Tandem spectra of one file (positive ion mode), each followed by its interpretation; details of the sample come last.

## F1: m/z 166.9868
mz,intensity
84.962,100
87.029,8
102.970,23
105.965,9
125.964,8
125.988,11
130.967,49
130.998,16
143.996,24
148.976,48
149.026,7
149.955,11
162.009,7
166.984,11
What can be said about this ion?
Likely inorganic or metal-containing ion. Confidence 0.80. Elutes at 0.6 min.

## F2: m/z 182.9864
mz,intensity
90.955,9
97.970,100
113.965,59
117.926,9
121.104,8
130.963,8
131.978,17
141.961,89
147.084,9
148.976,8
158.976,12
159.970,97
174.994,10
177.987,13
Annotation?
Likely inorganic or metal-containing ion. Confidence 0.80. Elutes at 0.6 min.

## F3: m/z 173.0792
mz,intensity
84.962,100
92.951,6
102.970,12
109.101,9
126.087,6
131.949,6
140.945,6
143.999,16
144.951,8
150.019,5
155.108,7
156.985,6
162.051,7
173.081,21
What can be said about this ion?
Likely inorganic or metal-containing ion. A better scan would help confirm this. Confidence 0.78. Elutes at 0.6 min.

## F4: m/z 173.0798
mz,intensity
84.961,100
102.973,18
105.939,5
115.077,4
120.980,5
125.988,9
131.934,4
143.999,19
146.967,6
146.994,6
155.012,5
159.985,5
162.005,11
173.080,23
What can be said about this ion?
Likely inorganic or metal-containing ion. Confidence 0.80. Elutes at 0.6 min.

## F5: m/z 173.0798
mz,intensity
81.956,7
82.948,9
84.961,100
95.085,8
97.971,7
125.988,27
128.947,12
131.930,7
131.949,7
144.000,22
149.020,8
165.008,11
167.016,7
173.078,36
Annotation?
Likely inorganic or metal-containing ion. Confidence 0.80. Elutes at 0.6 min.

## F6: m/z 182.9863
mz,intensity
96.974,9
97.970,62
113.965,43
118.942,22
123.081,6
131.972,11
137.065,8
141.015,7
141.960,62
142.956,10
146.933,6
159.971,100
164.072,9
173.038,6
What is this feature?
Likely inorganic or metal-containing ion. Confidence 0.80. Elutes at 0.6 min.

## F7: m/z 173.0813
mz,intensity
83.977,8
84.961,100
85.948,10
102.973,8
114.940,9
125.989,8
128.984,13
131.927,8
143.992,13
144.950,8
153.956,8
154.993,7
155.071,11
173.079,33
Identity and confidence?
Losses from the precursor: H2O to 155.071. No formula scored well. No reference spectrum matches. Elutes at 0.7 min.

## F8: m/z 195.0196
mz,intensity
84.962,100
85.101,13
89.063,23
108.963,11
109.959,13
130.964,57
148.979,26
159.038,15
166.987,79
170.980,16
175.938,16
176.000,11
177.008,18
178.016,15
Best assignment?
Likely inorganic or metal-containing ion. Confidence 0.65. Elutes at 0.7 min.

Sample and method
Instrument: maXis 4G
This injection: run type: blank
Study: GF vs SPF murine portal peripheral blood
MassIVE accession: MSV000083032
